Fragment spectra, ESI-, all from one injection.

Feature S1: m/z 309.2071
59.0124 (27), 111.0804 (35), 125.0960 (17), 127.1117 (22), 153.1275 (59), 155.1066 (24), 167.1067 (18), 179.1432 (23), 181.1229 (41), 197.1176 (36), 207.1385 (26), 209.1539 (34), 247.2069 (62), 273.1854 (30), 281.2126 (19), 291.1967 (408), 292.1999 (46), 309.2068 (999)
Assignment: Neutral losses: H2O to 291.1967. Candidate ion formulas, none certain: C18H29O4- (27% of fragment height). If C18H29O4-: fragment formulas: 291.1967 C18H27O3-, 281.2126 C17H29O3-, 247.2069 C17H27O-, 181.1229 C11H17O2-. CE 27.5.

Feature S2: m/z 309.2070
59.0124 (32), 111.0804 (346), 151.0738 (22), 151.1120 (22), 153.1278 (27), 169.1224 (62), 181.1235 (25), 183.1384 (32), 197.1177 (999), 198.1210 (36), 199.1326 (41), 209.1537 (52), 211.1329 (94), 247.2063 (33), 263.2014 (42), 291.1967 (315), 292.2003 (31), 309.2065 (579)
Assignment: Tentative composition C18H29O4-. This spectrum alone may not be enough to confirm it. CE 27.5.

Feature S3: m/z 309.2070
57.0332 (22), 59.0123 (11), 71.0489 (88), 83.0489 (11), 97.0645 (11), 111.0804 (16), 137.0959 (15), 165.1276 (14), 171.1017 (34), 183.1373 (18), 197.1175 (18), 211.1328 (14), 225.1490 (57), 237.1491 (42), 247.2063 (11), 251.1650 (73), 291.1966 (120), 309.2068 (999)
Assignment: The ion is C18H29O4-. CE 27.5.

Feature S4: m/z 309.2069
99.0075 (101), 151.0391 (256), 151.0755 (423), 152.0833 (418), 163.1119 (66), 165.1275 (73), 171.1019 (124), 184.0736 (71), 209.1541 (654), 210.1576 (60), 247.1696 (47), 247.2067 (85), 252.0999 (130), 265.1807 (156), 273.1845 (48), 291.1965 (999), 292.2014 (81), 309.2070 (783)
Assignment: Tentative composition C18H29O4-. This spectrum alone may not be enough to confirm it. CE 27.5.
Peak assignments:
  m/z 209.1541 C13H21O2-
  m/z 247.2067 C17H27O- (CH2O3 lost)
  m/z 265.1807 C16H25O3- (C2H4O lost)
  m/z 291.1965 C18H27O3- (H2O lost)
  m/z 309.2070 C18H29O4- (precursor)

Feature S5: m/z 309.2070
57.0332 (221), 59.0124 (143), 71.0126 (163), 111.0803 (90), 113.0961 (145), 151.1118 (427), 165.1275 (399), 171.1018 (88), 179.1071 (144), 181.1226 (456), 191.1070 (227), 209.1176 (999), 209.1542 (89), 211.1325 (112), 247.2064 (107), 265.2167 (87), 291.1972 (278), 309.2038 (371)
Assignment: Tentative composition C18H29O4-. This spectrum alone may not be enough to confirm it. CE 27.5.

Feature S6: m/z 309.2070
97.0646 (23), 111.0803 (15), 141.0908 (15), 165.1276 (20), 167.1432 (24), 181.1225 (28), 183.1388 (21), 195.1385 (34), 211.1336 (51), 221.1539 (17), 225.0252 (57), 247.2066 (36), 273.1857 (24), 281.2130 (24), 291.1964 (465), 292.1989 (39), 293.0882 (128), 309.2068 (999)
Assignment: Tentative composition C18H29O4-. This spectrum alone may not be enough to confirm it. CE 27.5.
Peak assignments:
  m/z 183.1388 C11H19O2-
  m/z 195.1385 C12H19O2-
  m/z 211.1336 C12H19O3- (C6H10O lost)
  m/z 247.2066 C17H27O- (CH2O3 lost)
  m/z 273.1857 C18H25O2- (2 H2O lost)
  m/z 281.2130 C17H29O3- (CO lost)
  m/z 291.1964 C18H27O3- (H2O lost)
  m/z 309.2068 C18H29O4- (precursor)

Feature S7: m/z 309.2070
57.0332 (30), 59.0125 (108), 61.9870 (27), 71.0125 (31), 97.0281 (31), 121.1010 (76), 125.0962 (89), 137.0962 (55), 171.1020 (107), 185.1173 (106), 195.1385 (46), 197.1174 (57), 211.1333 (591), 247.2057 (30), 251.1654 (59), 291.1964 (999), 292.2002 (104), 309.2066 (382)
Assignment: Tentative composition C18H29O4-. This spectrum alone may not be enough to confirm it. CE 27.5.
Peak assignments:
  m/z 171.1020 C9H15O3-
  m/z 195.1385 C12H19O2-
  m/z 251.1654 C15H23O3- (C3H6O lost)
  m/z 291.1964 C18H27O3- (H2O lost)
  m/z 309.2066 C18H29O4- (precursor)

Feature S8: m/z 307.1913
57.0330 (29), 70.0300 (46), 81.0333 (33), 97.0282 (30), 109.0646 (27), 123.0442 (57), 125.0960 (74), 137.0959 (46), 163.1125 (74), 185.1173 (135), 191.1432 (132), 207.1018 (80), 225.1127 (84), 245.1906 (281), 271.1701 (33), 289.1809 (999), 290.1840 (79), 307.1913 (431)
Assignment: Tentative composition C18H27O4-. This spectrum alone may not be enough to confirm it. CE 27.5.
Peak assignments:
  m/z 163.1125 C11H15O-
  m/z 225.1127 C12H17O4- (C6H10 lost)
  m/z 289.1809 C18H25O3- (H2O lost)
  m/z 307.1913 C18H27O4- (precursor)

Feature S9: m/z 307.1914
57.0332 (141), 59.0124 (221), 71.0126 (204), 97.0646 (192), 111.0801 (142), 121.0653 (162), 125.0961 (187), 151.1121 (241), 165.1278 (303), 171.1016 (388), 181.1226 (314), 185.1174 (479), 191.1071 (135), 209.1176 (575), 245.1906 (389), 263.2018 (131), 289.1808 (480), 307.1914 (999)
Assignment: Neutral losses: H2O to 289.1808, CO2 to 263.2018. CE 27.5.

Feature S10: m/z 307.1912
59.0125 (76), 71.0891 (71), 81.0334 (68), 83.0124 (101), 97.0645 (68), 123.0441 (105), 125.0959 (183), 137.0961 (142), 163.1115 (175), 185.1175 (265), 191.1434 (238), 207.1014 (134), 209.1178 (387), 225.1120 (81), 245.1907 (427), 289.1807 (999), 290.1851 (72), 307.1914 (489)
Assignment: Tentative composition C18H27O4-. This spectrum alone may not be enough to confirm it. CE 27.5.
Peak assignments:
  m/z 209.1178 C12H17O3- (C6H10O lost)
  m/z 245.1907 C17H25O- (CH2O3 lost)
  m/z 289.1807 C18H25O3- (H2O lost)
  m/z 307.1914 C18H27O4- (precursor)

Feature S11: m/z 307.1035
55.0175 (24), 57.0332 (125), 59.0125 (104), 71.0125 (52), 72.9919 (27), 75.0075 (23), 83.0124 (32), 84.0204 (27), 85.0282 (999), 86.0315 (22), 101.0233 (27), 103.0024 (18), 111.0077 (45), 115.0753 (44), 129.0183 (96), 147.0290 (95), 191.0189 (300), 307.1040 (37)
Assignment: The ion is C12H19O9-. CE 27.5.

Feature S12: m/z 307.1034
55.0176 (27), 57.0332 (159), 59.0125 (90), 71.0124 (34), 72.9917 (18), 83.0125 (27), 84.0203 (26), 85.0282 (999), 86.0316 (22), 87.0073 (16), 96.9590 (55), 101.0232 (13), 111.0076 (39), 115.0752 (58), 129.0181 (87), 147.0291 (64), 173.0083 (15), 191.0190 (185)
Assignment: The ion is C12H19O9-. CE 27.5.

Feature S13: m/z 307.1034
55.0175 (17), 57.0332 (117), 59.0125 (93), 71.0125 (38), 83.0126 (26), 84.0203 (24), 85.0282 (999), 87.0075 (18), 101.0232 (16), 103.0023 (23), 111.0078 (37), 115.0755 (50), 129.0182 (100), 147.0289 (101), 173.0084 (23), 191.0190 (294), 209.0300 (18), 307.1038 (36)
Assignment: The ion is C12H19O9-. CE 27.5.

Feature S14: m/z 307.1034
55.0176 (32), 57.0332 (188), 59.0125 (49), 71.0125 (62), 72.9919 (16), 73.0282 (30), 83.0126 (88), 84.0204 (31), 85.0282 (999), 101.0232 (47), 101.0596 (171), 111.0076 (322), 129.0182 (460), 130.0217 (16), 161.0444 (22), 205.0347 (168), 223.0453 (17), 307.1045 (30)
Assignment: Tentative composition C12H19O9-. This spectrum alone may not be enough to confirm it. CE 27.5.

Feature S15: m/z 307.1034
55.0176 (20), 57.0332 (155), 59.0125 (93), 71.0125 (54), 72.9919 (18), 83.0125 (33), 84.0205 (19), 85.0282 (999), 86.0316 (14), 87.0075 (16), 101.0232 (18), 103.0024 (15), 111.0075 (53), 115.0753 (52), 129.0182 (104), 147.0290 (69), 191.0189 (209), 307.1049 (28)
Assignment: The ion is C12H19O9-. CE 27.5.

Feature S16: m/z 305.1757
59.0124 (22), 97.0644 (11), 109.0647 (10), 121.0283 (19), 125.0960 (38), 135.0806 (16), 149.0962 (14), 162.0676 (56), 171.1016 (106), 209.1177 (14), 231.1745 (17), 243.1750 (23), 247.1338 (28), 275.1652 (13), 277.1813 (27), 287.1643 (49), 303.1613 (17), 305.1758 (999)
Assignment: The ion is C18H25O4-. CE 27.5.

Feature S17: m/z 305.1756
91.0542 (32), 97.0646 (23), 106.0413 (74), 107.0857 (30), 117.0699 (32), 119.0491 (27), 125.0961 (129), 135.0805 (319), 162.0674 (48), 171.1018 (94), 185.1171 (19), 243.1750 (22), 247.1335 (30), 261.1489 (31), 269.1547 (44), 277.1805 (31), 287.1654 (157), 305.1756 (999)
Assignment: Neutral losses: H2O to 287.1654, 2 H2O to 269.1547. Low-mass fragments fit 106.0413 C5H4N3-. CE 27.5.

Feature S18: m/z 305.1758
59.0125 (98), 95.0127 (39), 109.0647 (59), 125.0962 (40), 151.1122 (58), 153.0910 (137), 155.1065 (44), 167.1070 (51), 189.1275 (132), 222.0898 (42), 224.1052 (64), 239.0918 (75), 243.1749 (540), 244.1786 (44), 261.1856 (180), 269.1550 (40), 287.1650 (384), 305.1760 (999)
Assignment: The ion is C18H25O4-. CE 27.5.

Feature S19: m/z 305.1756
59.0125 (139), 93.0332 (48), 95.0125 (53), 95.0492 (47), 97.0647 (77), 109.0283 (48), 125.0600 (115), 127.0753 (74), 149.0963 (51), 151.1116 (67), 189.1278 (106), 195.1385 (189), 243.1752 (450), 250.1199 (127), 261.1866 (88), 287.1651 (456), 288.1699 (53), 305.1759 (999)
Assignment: Neutral losses: H2O to 287.1651, CO2 to 261.1866. CE 27.5.

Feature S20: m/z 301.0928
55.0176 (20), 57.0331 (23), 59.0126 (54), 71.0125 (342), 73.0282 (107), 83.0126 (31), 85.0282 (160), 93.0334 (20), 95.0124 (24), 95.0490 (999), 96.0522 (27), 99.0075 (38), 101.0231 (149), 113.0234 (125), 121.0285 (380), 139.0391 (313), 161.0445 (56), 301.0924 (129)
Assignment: Ion C13H17O8-, likely [M-H]- of C13H18O8; structure open. CE 27.5.

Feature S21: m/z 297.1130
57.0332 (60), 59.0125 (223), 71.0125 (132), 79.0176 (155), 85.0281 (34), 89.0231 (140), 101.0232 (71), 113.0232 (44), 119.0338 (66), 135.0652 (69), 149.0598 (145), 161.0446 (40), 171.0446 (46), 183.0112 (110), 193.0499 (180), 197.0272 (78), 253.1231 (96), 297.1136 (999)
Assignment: Neutral losses: CO2 to 253.1231. CE 27.5.

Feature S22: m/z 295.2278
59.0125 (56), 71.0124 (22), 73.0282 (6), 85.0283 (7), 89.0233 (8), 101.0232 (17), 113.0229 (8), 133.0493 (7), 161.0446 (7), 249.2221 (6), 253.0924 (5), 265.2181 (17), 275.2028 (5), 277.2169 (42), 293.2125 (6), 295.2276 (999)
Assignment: The ion is C18H31O3-. CE 27.5.

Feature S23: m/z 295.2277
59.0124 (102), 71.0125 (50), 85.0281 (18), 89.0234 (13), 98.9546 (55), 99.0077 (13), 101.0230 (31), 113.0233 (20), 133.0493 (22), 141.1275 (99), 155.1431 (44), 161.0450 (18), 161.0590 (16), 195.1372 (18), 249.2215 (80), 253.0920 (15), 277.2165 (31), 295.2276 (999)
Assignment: Tentative composition C18H31O3-. This spectrum alone may not be enough to confirm it. CE 27.5.

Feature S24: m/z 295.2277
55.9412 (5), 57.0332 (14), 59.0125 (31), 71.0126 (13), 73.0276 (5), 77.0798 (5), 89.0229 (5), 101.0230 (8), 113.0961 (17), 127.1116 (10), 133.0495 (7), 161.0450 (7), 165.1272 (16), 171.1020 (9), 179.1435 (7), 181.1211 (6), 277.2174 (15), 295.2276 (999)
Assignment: Tentative composition C18H31O3-. CE 27.5.

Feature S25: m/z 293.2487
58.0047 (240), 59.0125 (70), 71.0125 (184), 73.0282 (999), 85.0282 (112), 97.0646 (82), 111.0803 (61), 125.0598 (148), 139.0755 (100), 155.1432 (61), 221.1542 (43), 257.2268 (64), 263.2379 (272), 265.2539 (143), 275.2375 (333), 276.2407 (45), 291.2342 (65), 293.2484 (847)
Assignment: Neutral losses: CO to 265.2539, CH2O to 263.2379. CE 27.5.

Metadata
Species named by the depositors: Passiflora edulis
Mass spectrometer: Q Exactive
Project: Reference metabolome of Passiflora edulis, several tissues, redundant spectra removed
